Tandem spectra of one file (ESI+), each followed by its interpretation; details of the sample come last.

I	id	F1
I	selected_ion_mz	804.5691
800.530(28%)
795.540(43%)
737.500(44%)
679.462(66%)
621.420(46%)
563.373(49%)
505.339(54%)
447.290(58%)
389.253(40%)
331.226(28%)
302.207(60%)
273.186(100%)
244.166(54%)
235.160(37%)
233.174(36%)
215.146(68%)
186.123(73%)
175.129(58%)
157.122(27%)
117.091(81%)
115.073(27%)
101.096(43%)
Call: Small ions: 157.122 C9H17O2+, 117.091 C6H13O2+. Retention 505 s.

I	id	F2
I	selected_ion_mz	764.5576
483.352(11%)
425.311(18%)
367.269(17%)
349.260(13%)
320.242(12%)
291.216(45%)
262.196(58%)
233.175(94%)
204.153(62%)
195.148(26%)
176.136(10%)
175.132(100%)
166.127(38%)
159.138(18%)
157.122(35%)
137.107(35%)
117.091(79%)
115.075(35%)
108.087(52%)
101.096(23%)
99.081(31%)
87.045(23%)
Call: A weak lead: PC O-36:6, C44H78NO7P, [M+H]+. This scan alone may not settle the call. Retention 501 s.
Peak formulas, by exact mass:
- m/z 99.081 C6H11O+
- m/z 101.096 C6H13O+
- m/z 115.075 C6H11O2+
- m/z 117.091 C6H13O2+
- m/z 157.122 C9H17O2+
- m/z 159.138 C9H19O2+
- m/z 175.132 C9H19O3+
- m/z 233.175 C12H25O4+
- m/z 349.260 C21H35NO3+•

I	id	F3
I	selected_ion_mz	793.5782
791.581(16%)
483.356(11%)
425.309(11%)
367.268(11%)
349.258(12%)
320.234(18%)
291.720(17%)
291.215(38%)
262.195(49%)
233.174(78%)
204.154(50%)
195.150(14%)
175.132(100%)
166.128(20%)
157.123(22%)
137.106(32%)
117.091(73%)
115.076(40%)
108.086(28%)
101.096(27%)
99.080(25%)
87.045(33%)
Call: Small ions: 117.091 C6H13O2+, 99.080 C6H11O+. Retention 508 s.

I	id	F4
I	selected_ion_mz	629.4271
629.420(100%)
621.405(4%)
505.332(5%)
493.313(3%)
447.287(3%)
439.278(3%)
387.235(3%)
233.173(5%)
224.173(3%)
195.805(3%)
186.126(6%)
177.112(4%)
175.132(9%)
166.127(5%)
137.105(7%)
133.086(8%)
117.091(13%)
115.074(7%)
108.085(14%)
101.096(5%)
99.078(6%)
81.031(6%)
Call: Small ions: 133.086 C6H13O3+, 117.091 C6H13O2+, 101.096 C6H13O+. Commonly read as 133.086 (polyethylene glycol unit), though other structures fit. Retention 506 s.

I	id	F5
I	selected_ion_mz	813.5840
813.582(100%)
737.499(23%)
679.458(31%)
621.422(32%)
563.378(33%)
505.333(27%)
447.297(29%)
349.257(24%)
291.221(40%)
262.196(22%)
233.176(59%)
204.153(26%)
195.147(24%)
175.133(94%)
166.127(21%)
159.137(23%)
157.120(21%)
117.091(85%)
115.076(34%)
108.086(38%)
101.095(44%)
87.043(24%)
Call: Small ions: 117.091 C6H13O2+, 115.076 C6H11O2+, 87.043 C4H7O2+. Retention 508 s.

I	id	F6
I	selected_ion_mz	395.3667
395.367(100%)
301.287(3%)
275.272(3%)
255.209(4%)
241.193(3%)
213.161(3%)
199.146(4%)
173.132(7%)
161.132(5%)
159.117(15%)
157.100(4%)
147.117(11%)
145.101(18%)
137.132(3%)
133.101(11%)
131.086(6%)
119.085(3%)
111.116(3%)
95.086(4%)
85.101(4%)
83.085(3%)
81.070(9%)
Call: Best ion formula, uncertain: C29H47+. Retention 494 s.
Peak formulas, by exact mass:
- m/z 81.070 C6H9+
- m/z 83.085 C6H11+
- m/z 85.101 C6H13+
- m/z 95.086 C7H11+
- m/z 111.116 C8H15+
- m/z 119.085 C9H11+
- m/z 131.086 C10H11+
- m/z 133.101 C10H13+
- m/z 137.132 C10H17+
- m/z 145.101 C11H13+
- m/z 147.117 C11H15+
- m/z 157.100 C12H13+
- m/z 159.117 C12H15+
- m/z 161.132 C12H17+
- m/z 173.132 C13H17+
- m/z 255.209 C19H27+
- m/z 275.272 C20H35+
- m/z 301.287 C22H37+
- m/z 395.367 precursor
Chance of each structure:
- 0.19 Ikshusterol, CCC(CCC(C)C1CCC2C3C(O)C=C4CC(O)CCC4(C)C3CCC12C)C(C)C as [M+H-2H2O]+
- 0.04 Stigmast-4-ene-3,6-diol, CCC(CCC(C)C1CCC2C3CC(O)C4=CC(O)CCC4(C)C3CCC12C)C(C)C as [M+H-2H2O]+
- 0.04 CCC(CCC(C)C1CCC2C3C=CC4=CC=CCC4(C)C3CCC12C)C(C)C as [M+H]+
- 0.73 not listed

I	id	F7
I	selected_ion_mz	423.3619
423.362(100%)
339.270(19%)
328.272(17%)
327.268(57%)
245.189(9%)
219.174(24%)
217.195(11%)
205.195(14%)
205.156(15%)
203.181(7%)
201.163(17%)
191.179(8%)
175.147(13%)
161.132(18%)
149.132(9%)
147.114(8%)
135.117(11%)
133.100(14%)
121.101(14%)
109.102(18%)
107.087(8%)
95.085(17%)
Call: Likely formula C30H46O ([M+H]+, ion C30H47O+). Retention 491 s.
Peak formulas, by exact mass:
- m/z 95.085 C7H11+
- m/z 109.102 C8H13+
- m/z 121.101 C9H13+
- m/z 133.100 C10H13+
- m/z 135.117 C10H15+
- m/z 149.132 C11H17+
- m/z 161.132 C12H17+
- m/z 175.147 C13H19+
- m/z 191.179 C14H23+
- m/z 201.163 C15H21+
- m/z 205.195 C15H25+
- m/z 217.195 C16H25+
- m/z 219.174 C15H23O+
- m/z 245.189 C17H25O+
- m/z 327.268 C23H35O+
- m/z 423.362 precursor

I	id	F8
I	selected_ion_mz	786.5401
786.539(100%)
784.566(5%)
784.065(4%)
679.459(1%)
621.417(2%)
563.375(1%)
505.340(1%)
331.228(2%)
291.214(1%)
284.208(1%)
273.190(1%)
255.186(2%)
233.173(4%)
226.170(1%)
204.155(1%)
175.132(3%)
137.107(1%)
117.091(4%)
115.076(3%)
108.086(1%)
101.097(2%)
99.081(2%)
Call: Best ion formula, uncertain: C46H77NO7P+. This scan alone may not settle the call. Retention 498 s.

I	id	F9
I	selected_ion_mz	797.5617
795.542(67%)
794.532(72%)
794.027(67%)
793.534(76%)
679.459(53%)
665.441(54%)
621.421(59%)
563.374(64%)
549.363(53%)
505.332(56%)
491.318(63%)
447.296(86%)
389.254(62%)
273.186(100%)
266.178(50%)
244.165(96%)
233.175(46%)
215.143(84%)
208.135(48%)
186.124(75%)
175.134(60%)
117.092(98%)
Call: Unassigned. Retention 495 s.

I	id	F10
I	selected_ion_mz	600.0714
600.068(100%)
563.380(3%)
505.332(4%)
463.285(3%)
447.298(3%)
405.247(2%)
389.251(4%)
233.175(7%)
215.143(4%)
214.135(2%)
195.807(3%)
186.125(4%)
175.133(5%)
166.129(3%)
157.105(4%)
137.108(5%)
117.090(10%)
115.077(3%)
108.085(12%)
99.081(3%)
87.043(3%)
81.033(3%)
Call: Small ions: 99.081 C6H11O+. Retention 511 s.

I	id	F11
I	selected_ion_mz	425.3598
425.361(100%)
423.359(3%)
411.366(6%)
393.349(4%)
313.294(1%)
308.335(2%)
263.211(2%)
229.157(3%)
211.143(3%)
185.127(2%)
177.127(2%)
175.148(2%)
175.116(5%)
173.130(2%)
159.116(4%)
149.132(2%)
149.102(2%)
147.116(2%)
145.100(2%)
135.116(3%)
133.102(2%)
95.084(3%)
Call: The ion is C24H50NaO4+. Another ion of the same compound would help confirm this. Retention 504 s.

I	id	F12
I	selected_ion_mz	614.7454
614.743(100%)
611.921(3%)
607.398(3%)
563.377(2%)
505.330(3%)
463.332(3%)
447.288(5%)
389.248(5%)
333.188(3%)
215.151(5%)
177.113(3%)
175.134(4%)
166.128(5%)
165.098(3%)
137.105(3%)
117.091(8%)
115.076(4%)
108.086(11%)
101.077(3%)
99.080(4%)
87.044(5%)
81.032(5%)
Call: Small ions: 117.091 C6H13O2+, 99.080 C6H11O+, 87.044 C4H7O2+. Retention 510 s.

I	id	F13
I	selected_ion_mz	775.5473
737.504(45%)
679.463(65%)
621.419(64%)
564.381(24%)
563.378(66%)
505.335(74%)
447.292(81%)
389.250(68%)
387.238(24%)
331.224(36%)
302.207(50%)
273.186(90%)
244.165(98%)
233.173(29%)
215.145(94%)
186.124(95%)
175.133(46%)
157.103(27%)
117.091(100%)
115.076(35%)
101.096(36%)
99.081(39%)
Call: Small ions: 117.091 C6H13O2+, 115.076 C6H11O2+, 101.096 C6H13O+, 99.081 C6H11O+. Retention 500 s.

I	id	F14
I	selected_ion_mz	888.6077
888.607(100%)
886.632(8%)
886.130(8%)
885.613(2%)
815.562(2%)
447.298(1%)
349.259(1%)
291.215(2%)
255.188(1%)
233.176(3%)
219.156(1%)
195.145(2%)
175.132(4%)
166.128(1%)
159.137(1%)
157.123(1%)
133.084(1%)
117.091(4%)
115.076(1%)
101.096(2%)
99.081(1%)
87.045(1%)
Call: Small ions: 117.091 C6H13O2+, 115.076 C6H11O2+, 101.096 C6H13O+. Retention 510 s.

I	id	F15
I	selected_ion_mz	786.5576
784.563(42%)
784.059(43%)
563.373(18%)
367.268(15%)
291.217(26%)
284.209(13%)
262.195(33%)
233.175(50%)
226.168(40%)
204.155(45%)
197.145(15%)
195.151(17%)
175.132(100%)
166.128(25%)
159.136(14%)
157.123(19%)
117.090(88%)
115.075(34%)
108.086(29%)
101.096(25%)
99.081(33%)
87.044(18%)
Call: Small ions: 115.075 C6H11O2+, 101.096 C6H13O+, 87.044 C4H7O2+. Retention 496 s.

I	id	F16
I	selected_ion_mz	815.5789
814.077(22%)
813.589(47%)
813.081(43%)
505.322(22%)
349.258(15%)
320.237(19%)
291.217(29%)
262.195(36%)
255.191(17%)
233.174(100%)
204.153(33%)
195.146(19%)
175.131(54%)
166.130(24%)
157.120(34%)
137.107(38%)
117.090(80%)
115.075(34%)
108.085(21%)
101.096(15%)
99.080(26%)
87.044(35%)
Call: Small ions: 137.107 C8H13N2+, 115.075 C6H11O2+, 101.096 C6H13O+, 99.080 C6H11O+, 87.044 C4H7O2+. Retention 505 s.

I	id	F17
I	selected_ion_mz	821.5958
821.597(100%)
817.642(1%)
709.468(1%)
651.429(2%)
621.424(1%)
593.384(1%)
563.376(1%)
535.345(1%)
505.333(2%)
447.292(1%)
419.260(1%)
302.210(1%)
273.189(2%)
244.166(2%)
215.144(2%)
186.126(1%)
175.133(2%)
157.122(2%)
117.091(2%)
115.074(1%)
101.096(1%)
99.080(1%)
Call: Best ion formula, uncertain: C42H86NaO13+. Another ion of the same compound would help confirm this. Retention 493 s.
Peak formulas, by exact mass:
- m/z 99.080 C6H11O+
- m/z 101.096 C6H13O+
- m/z 117.091 C6H13O2+
- m/z 157.122 C9H17O2+
- m/z 175.133 C9H19O3+
- m/z 419.260 C19H40NaO8+
- m/z 505.333 C24H50NaO9+
- m/z 535.345 C25H52NaO10+
- m/z 563.376 C27H56NaO10+
- m/z 593.384 C28H58NaO11+
- m/z 651.429 C31H64NaO12+
- m/z 709.468 C34H70NaO13+
- m/z 821.597 precursor

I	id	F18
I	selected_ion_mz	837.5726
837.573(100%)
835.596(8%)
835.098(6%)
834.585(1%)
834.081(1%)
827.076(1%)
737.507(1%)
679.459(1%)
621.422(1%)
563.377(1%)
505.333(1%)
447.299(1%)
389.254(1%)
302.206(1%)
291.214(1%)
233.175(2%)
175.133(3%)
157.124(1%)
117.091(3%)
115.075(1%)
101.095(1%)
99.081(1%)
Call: Small ions: 117.091 C6H13O2+, 115.075 C6H11O2+, 99.081 C6H11O+. Retention 505 s.

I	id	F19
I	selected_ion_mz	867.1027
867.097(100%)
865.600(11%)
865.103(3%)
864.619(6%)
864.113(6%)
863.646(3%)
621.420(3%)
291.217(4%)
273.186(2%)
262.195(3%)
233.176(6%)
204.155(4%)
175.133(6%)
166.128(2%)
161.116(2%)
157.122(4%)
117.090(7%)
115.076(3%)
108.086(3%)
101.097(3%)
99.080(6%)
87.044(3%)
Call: Small ions: 157.122 C9H17O2+, 99.080 C6H11O+, 87.044 C4H7O2+. Retention 511 s.

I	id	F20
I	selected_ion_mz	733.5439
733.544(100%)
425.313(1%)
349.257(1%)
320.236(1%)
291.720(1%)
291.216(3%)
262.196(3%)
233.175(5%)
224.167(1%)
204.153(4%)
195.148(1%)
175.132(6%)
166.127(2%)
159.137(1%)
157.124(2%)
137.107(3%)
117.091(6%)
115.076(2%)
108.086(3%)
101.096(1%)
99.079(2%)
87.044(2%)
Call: Likely formula C38H78O11 ([M+Na]+, ion C38H78NaO11+). Another ion of the same compound would help confirm this. Retention 492 s.
Peak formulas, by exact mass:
- m/z 87.044 C4H7O2+
- m/z 101.096 C6H13O+
- m/z 115.076 C6H11O2+
- m/z 117.091 C6H13O2+
- m/z 159.137 C9H19O2+
- m/z 175.132 C9H19O3+
- m/z 233.175 C12H25O4+
- m/z 291.216 C15H31O5+
- m/z 349.257 C18H37O6+
- m/z 733.544 precursor

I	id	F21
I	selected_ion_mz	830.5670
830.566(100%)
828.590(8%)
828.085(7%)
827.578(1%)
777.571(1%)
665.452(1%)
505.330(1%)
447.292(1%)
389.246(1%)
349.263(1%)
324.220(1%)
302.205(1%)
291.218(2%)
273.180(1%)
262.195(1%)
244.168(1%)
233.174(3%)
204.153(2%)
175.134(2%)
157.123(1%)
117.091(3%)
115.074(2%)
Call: Small ions: 157.123 C9H17O2+, 117.091 C6H13O2+. Retention 492 s.

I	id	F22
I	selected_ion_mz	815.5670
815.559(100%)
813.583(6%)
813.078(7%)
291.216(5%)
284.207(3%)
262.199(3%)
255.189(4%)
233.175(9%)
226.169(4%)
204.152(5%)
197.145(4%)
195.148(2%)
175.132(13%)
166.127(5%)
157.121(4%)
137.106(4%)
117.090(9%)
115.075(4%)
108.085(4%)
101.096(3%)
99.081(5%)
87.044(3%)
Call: Small ions: 101.096 C6H13O+, 87.044 C4H7O2+. Retention 506 s.
